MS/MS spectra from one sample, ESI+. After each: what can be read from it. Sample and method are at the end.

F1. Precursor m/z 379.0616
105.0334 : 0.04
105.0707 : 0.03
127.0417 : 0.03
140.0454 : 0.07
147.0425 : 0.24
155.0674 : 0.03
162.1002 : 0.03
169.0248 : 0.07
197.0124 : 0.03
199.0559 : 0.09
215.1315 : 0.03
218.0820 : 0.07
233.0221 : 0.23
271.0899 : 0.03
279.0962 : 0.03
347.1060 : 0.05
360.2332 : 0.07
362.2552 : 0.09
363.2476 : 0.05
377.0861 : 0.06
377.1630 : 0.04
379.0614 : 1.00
[M+Na]+ of C15H16O10; a weak lead is Coumaroyl + C6H9O8, O=C(C=Cc1ccc(O)cc1)OC(C(=O)O)C(O)C(O)C(O)C(=O)O or something close to it. Retention time: 1.3 min.

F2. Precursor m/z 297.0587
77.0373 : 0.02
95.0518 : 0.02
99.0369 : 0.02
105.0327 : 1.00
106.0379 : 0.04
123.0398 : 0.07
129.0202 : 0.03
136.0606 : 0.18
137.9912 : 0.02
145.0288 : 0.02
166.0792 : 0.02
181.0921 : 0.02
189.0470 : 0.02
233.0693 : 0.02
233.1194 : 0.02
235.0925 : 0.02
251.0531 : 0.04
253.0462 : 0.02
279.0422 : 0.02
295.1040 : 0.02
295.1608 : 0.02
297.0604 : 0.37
Tentative composition C13H13O8+. This scan alone may not settle the call. Retention time: 1.3 min.
Peak assignments: 297.0604 = C13H13O8+ (precursor) | 251.0531 = C12H11O6+ | 105.0327 = C7H5O+

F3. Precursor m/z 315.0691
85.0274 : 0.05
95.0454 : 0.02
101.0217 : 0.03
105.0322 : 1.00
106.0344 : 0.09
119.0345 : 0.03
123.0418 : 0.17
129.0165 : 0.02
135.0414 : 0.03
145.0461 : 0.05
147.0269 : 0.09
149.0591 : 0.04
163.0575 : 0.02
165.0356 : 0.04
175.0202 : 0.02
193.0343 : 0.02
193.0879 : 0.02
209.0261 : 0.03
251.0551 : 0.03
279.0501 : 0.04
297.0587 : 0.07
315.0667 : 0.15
[M+H]+ of C13H14O9; best candidate, uncertain: 2-benzoyloxy-3,4,5-trihydroxyhexanedioic acid, O=C(OC(C(=O)O)C(O)C(O)C(O)C(=O)O)c1ccccc1. Retention time: 1.3 min.
Chance of each structure for C13H14O9 [M+H]+: 2-benzoyloxy-3,4,5-trihydroxyhexanedioic acid, O=C(OC(C(=O)O)C(O)C(O)C(O)C(=O)O)c1ccccc1: 64% | something else: 36%
Peak assignments: 315.0667 = C13H15O9+ (precursor) | 297.0587 = C13H13O8+ | 147.0269 = C5H7O5+ | 105.0322 = C7H5O+ | 85.0274 = C4H5O2+

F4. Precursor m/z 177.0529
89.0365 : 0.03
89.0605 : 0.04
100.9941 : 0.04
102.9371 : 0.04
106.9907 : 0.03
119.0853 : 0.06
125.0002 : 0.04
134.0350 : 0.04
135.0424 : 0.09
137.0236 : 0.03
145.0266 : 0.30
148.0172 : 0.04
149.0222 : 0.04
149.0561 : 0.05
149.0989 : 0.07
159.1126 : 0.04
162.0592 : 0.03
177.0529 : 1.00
C10H9O3+; most likely C10H8O3 as [M+H]+. No structure assigned. Retention time: 1.3 min.

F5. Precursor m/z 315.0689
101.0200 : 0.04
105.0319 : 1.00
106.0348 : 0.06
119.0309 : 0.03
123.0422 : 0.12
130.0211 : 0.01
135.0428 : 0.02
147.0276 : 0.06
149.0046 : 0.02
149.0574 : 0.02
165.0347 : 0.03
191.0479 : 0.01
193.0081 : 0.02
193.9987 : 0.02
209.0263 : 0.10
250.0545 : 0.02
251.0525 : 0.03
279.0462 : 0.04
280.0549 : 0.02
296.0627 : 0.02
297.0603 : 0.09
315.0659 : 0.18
[M+H]+ of C13H14O9; best candidate, uncertain: 2-benzoyloxy-3,4,5-trihydroxyhexanedioic acid, O=C(OC(C(=O)O)C(O)C(O)C(O)C(=O)O)c1ccccc1. Retention time: 1.3 min.
Chance of each structure for C13H14O9 [M+H]+: 2-benzoyloxy-3,4,5-trihydroxyhexanedioic acid, O=C(OC(C(=O)O)C(O)C(O)C(O)C(=O)O)c1ccccc1: 63% | something else: 37%
Peak assignments: 315.0659 = C13H15O9+ (precursor) | 279.0462 = C13H11O7+ | 209.0263 = C6H9O8+ | 147.0276 = C5H7O5+ | 123.0422 = C7H7O2+ | 105.0319 = C7H5O+

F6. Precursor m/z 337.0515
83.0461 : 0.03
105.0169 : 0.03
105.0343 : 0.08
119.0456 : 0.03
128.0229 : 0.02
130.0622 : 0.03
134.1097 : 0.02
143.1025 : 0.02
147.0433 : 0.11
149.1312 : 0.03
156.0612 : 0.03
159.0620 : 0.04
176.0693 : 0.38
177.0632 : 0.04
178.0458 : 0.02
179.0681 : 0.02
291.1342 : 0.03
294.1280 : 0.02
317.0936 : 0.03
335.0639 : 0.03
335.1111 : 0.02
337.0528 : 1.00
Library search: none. Formula: undetermined. Low-mass fragments fit 105.0169 C3H5O4+. Retention time: 1.3 min.

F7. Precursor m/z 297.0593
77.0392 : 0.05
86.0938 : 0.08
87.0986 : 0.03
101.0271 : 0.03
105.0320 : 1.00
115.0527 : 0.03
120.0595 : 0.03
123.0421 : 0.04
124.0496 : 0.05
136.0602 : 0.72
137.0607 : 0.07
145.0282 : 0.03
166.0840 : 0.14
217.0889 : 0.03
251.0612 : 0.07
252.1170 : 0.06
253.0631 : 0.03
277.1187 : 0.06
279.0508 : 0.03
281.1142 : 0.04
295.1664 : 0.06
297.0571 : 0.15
Tentative composition C13H13O8+. This scan alone may not settle the call. Retention time: 1.3 min.
Peak assignments: 297.0571 = C13H13O8+ (precursor) | 105.0320 = C7H5O+

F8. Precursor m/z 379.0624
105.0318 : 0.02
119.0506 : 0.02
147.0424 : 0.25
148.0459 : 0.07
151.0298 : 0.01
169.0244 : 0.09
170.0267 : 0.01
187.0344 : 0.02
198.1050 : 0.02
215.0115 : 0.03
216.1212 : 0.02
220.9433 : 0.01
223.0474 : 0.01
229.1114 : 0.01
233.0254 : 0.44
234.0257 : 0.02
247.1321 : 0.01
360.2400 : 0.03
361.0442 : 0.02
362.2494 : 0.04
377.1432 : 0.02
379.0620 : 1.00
C15H16NaO10+; most likely C15H16O10 as [M+Na]+. No structure assigned. This scan alone may not settle the call. Retention time: 1.4 min.
Chance of each structure for C15H16O10 [M+Na]+: Coumaroyl + C6H9O8, O=C(C=Cc1ccc(O)cc1)OC(C(=O)O)C(O)C(O)C(O)C(=O)O: 16% | something else: 84%
Peak assignments: 379.0620 = C15H16NaO10+ (precursor) | 233.0254 = C6H10NaO8+ | 187.0344 = C9H8NaO3+ | 169.0244 = C9H6NaO2+ | 147.0424 = C9H7O2+

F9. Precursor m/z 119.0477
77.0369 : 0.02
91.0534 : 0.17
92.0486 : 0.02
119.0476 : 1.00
Tentative composition C8H7O+. Retention time: 1.4 min.
Peak assignments: 119.0476 = C8H7O+ (precursor) | 91.0534 = C7H7+ | 77.0369 = C6H5+

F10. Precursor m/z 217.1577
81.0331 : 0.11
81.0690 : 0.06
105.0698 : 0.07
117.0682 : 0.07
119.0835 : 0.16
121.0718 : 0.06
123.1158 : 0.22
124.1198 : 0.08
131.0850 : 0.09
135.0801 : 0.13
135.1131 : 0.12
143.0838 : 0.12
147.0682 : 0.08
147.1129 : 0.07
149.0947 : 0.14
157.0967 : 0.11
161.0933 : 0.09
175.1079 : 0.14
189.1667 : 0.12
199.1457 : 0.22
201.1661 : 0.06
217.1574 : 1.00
Ion formula C15H21O+; adduct and structure open. Retention time: 1.4 min.

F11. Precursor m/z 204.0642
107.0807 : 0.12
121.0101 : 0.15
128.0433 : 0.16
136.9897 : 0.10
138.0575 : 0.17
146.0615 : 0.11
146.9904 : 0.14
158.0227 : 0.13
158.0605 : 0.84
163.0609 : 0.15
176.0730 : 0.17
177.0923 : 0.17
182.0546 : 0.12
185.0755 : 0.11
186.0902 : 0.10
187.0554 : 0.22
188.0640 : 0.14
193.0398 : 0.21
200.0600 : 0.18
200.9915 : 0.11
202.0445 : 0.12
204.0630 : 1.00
C11H10NO3+; most likely C11H9NO3 as [M+H]+. No structure assigned. Retention time: 1.4 min.

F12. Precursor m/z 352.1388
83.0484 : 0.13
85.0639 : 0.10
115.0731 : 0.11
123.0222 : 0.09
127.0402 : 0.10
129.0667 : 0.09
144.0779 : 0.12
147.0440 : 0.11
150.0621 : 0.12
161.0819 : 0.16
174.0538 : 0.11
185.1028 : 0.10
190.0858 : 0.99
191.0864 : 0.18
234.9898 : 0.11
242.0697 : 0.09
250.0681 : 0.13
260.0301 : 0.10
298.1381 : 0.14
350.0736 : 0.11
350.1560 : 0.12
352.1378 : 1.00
Ion formula C17H22NO7+; adduct and structure open. This scan alone may not settle the call. Retention time: 1.5 min.

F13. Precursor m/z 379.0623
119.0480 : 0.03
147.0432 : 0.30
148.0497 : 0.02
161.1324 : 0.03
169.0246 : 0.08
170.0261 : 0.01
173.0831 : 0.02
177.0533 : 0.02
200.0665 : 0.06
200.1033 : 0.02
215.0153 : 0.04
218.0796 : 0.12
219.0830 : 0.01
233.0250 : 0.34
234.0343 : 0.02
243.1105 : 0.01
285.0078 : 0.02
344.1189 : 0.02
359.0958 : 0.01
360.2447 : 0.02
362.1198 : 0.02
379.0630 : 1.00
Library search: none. Tentative formulas, best first: C11H16N4O9P+ 0.13. Retention time: 1.5 min.

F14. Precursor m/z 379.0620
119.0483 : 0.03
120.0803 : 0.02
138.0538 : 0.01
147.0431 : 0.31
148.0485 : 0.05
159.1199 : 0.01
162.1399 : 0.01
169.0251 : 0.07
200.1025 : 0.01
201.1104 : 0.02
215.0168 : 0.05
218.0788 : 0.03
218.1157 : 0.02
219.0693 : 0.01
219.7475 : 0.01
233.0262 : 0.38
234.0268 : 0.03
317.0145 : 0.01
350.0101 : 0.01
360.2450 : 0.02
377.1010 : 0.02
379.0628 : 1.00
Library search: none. Tentative formulas, best first: C11H16N4O9P+ 0.18. Low-mass fragments fit 120.0803 C8H10N+. Retention time: 1.5 min.

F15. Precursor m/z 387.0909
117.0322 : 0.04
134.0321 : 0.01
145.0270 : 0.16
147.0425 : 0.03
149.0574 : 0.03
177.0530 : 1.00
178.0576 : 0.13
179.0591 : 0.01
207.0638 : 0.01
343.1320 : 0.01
[M+H]+ of C16H18O11; best candidate, uncertain: O-Feruloylgalactaric acid, COc1cc(C=CC(=O)OC(C(=O)O)C(O)C(O)C(O)C(=O)O)ccc1O. Retention time: 1.5 min.
Chance of each structure for C16H18O11 [M+H]+: O-Feruloylgalactaric acid, COc1cc(C=CC(=O)OC(C(=O)O)C(O)C(O)C(O)C(=O)O)ccc1O: 50% | something else: 50%
Peak assignments: 177.0530 = C10H9O3+ | 145.0270 = C9H5O2+ | 117.0322 = C8H5O+

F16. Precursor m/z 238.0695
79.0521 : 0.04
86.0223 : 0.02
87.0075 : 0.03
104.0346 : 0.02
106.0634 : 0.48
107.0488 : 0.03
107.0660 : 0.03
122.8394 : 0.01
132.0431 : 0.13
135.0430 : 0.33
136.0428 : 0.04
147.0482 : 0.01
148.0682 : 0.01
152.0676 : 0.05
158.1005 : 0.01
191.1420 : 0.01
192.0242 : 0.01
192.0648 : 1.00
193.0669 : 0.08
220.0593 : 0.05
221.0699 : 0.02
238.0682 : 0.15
Likely 3-[[carboxy(phenyl)methyl]amino]-3-oxopropanoic acid, O=C(O)CC(=O)NC(C(=O)O)c1ccccc1 (C11H11NO5, [M+H]+). Likely class: Carboxylic acids and derivatives. Retention time: 1.5 min.
Chance of each structure for C11H11NO5 [M+H]+: 3-[[carboxy(phenyl)methyl]amino]-3-oxopropanoic acid, O=C(O)CC(=O)NC(C(=O)O)c1ccccc1: 72% | something else: 28%
Peak assignments: 238.0682 = C11H12NO5+ (precursor) | 220.0593 = C11H10NO4+ | 192.0648 = C10H10NO3+ | 135.0430 = C8H7O2+ (piece *C(C(=O)O)c1ccccc1) | 132.0431 = C8H6NO+ | 106.0634 = C7H8N+

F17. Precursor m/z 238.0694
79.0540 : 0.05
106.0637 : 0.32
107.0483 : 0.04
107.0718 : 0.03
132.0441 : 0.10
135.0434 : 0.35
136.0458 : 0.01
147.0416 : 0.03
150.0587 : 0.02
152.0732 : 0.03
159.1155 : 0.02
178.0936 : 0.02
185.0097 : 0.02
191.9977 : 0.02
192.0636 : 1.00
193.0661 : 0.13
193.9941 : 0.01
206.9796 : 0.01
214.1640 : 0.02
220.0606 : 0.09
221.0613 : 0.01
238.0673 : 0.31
Likely 3-[[carboxy(phenyl)methyl]amino]-3-oxopropanoic acid, O=C(O)CC(=O)NC(C(=O)O)c1ccccc1 (C11H11NO5, [M+H]+). Likely class: Carboxylic acids and derivatives. Retention time: 1.5 min.
Chance of each structure for C11H11NO5 [M+H]+: 3-[[carboxy(phenyl)methyl]amino]-3-oxopropanoic acid, O=C(O)CC(=O)NC(C(=O)O)c1ccccc1: 72% | something else: 28%
Peak assignments: 238.0673 = C11H12NO5+ (precursor) | 192.0636 = C10H10NO3+ | 135.0434 = C8H7O2+ (piece *C(C(=O)O)c1ccccc1) | 106.0637 = C7H8N+ | 79.0540 = C6H7+ (piece *c1ccccc1)

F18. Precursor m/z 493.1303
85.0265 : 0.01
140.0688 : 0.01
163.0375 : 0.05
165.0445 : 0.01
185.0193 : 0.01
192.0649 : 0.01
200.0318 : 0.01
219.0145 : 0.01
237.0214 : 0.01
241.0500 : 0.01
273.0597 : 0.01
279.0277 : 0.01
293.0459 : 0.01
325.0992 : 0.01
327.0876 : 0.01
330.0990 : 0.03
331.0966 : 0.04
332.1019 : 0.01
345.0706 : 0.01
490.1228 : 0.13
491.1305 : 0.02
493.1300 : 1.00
Ion formula C21H26NaO12+; adduct and structure open. Retention time: 1.6 min.

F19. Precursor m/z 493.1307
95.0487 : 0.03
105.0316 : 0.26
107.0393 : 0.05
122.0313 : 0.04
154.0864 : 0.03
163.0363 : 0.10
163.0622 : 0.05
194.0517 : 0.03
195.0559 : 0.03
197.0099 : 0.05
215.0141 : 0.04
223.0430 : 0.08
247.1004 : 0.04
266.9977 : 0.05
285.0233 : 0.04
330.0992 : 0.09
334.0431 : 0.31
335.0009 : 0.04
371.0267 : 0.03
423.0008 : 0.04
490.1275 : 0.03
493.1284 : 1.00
Ion formula C21H26NaO12+; adduct and structure open. This scan alone may not settle the call. Retention time: 1.6 min.

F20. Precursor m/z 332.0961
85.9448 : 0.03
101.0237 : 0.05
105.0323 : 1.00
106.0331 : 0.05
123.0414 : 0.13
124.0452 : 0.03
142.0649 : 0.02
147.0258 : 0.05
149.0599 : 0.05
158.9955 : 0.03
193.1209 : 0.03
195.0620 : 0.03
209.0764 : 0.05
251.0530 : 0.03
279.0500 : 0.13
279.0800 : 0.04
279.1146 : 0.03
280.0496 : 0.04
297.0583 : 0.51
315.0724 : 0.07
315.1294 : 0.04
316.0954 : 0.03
C13H18NO9+; most likely C13H14O9 as [M+NH4]+. No structure assigned. This scan alone may not settle the call. Retention time: 1.6 min.
Chance of each structure for C13H14O9 [M+NH4]+: 2-benzoyloxy-3,4,5-trihydroxyhexanedioic acid, O=C(OC(C(=O)O)C(O)C(O)C(O)C(=O)O)c1ccccc1: 40% | O=C(OC(C(O)C(=O)O)C(O)C(O)C(=O)O)c1ccccc1 (in silico): 3% | something else: 57%
Peak assignments: 297.0583 = C13H13O8+ | 105.0323 = C7H5O+

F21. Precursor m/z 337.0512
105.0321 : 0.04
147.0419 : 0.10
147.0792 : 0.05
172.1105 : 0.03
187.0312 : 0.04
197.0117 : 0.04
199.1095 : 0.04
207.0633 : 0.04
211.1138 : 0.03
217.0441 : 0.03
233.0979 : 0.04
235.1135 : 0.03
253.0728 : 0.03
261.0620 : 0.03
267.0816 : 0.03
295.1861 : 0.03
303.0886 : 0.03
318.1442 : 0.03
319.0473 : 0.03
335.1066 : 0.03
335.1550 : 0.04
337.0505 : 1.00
Tentative composition C13H14NaO9+. Another ion of the same compound would help confirm this. Retention time: 1.6 min.

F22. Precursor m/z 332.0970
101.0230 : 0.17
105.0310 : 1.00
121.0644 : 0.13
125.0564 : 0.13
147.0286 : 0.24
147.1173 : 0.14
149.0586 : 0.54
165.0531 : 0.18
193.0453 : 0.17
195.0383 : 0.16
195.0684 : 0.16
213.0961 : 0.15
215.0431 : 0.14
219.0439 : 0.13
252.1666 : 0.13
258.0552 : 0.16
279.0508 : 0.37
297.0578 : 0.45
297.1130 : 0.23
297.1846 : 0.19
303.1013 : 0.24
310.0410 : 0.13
Tentative composition C13H18NO9+. This scan alone may not settle the call. Retention time: 1.6 min.

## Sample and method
Organism: Citrus sinensis
Mass spectrometer: maXis 4G
Preparation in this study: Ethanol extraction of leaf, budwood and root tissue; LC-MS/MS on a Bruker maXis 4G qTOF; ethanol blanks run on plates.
Extract: ethanol
Genotype: rootstock Sour Orange
Strain: Parson Brown scion
Disease rating: 3
Setting: orchard grove
Material: Leaf
Health: Sick
Study: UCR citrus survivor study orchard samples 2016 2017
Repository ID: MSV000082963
